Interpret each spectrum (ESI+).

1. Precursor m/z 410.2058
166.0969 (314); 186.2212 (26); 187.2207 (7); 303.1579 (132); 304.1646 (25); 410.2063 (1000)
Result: Tentative formulas, best first: C23H28N3O4+ (89% of fragment height). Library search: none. tR 1.3 min.

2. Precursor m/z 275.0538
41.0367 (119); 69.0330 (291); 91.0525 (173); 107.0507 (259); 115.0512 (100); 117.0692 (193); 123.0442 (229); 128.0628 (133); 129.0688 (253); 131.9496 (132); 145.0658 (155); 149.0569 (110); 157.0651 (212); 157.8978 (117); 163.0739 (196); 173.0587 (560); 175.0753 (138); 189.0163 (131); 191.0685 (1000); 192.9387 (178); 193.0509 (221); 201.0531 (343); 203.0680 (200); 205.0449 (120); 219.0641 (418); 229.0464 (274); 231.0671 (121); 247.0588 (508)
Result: Reads as metal adduct ion. Estimated probability 0.63. tR 1.6 min.

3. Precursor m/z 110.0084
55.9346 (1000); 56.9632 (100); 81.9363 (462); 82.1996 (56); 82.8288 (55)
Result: Reads as inorganic or metal-containing ion. This scan alone may not settle the call. Estimated probability 0.78. tR 1.7 min.

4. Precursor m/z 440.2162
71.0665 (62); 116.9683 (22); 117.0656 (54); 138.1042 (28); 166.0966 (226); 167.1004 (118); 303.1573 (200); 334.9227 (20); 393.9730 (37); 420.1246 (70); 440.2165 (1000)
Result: Tentative formulas, best first: C24H30N3O5+ (63% of fragment height). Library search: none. tR 1.7 min.

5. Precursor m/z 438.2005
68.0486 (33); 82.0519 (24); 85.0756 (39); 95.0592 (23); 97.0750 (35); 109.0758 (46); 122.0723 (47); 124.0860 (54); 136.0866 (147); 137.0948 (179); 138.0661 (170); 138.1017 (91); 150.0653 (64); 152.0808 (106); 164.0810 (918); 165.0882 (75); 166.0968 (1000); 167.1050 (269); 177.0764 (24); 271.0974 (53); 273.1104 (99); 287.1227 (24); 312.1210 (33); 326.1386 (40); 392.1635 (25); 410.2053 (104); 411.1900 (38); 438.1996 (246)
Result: Precursor loses CO to 410.2053. Tentative formulas, best first: C24H28N3O5+ (100% of fragment height). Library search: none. tR 1.7 min.

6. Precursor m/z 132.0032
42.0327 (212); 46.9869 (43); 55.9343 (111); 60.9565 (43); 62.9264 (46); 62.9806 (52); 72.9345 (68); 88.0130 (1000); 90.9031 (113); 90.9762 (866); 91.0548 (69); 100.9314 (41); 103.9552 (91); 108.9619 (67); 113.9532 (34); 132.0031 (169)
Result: Reads as inorganic or metal-containing ion. This scan alone may not settle the call. Estimated probability 0.78. tR 1.8 min.

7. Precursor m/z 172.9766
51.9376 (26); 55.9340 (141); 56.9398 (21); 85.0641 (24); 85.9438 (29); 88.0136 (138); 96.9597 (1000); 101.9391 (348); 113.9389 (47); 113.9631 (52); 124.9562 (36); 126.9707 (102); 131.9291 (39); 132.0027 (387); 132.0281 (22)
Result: Reads as inorganic or metal-containing ion. Estimated probability 0.80. tR 1.8 min.

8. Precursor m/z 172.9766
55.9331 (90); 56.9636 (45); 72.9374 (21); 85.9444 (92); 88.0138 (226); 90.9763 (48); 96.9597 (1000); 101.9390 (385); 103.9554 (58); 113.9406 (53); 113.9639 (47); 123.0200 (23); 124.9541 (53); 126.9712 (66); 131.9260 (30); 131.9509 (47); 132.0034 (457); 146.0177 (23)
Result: Reads as inorganic or metal-containing ion. Estimated probability 0.80. tR 2.3 min.

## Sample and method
Source: Penicillium atrosanguineum
Acquired on: 6545 Q-TOF LC/MS
Sample metadata: extract: methanol 1:1; genotype: wild type; time: 11 days; medium: MEA; strain: 34669
Dataset: Phoenicin switch: Penicillium atrosanguineum on various growth media dataset 2
Tags: Penicillium, phoenicin
